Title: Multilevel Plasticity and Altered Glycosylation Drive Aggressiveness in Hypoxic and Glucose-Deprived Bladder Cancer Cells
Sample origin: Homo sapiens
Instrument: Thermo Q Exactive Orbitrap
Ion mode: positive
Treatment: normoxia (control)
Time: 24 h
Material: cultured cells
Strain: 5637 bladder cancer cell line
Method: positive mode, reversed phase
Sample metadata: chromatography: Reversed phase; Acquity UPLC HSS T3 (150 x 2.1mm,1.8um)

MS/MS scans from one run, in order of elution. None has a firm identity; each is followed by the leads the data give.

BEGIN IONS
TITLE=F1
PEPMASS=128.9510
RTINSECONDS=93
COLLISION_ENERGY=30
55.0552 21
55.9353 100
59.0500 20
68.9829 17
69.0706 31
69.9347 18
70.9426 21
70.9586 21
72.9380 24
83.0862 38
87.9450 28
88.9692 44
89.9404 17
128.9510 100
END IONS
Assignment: Probably not a sample metabolite as such: iron adduct ion, FeC2H3NO2+.

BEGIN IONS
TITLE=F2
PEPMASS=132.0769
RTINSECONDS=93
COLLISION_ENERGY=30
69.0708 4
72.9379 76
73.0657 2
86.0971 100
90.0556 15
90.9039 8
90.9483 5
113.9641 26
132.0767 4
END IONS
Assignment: Composition C4H10N3O2+; not identified further. Some main peaks are unassigned, so the spectrum may be mixed. The spectrum may be mixed.

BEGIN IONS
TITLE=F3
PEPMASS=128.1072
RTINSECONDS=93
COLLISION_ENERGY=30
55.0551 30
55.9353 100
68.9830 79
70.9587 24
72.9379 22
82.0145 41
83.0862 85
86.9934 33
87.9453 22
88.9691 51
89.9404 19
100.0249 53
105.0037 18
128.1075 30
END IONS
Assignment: Tentative composition C7H14NO+. The call may need more than this one scan. Some main peaks are unassigned, so the spectrum may be mixed.

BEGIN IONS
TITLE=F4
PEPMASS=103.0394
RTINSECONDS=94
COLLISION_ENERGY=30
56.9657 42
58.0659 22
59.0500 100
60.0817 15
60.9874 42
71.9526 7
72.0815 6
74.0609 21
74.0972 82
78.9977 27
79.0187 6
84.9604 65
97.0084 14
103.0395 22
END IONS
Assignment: Tentative composition C4H7O3+. The call may need more than this one scan.

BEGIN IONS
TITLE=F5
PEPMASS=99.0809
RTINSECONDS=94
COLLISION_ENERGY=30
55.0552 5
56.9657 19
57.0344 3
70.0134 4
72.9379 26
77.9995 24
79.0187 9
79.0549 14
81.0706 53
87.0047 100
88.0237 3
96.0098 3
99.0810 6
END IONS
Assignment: Composition C6H11O+; not identified further. Some main peaks are unassigned, so the spectrum may be mixed. The spectrum may be mixed.

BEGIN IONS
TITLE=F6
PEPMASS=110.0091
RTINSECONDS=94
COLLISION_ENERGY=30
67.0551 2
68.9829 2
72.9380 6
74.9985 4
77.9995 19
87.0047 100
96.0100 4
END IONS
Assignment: Probably not a sample metabolite as such: magnesium adduct ion, MgC3H4NO2+. The spectrum may be mixed.

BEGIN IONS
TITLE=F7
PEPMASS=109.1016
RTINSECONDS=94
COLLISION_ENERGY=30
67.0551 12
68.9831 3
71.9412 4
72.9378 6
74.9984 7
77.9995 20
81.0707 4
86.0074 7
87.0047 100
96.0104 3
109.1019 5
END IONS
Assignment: Tentative composition C8H13+. The call may need more than this one scan. Some main peaks are unassigned, so the spectrum may be mixed.

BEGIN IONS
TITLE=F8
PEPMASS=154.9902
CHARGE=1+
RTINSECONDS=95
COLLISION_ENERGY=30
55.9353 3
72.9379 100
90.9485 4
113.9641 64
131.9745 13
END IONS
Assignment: Likely inorganic or metal-containing ion.

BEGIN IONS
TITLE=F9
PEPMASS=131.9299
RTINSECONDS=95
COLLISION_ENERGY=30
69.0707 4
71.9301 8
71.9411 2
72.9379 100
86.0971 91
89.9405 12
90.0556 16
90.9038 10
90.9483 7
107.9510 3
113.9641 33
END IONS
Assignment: No annotation. The spectrum may be mixed.

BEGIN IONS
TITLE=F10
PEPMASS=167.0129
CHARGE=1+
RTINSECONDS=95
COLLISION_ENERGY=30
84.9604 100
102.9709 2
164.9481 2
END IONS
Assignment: Probably not a sample metabolite as such: calcium adduct ion, CaC5H7N2O2+.

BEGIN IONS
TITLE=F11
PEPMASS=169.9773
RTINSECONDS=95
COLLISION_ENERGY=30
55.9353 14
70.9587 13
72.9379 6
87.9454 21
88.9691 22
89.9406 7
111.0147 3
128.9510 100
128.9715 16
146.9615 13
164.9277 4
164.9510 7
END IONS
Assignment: Likely inorganic or metal-containing ion.

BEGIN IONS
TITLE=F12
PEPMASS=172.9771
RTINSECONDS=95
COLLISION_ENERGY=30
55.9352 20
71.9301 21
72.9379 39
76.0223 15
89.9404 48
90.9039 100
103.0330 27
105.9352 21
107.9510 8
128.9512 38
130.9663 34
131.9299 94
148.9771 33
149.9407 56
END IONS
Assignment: Likely inorganic or metal-containing ion. The spectrum may be mixed.

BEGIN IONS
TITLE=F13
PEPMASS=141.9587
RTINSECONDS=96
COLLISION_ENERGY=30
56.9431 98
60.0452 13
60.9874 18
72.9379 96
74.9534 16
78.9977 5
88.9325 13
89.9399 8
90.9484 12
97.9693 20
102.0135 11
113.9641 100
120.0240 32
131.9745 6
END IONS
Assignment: Likely inorganic or metal-containing ion.

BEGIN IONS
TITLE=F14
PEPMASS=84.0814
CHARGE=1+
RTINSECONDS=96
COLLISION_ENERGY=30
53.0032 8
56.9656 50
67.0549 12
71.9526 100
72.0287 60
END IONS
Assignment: Neutral losses: NH3 to 67.0549. Small ions: 67.0549 C5H7+.

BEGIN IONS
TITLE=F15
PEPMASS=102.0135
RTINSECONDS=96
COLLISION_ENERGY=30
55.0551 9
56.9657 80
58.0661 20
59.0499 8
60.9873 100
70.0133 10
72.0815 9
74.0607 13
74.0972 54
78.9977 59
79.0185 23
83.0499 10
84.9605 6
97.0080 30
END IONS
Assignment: Unknown. The spectrum may be mixed.
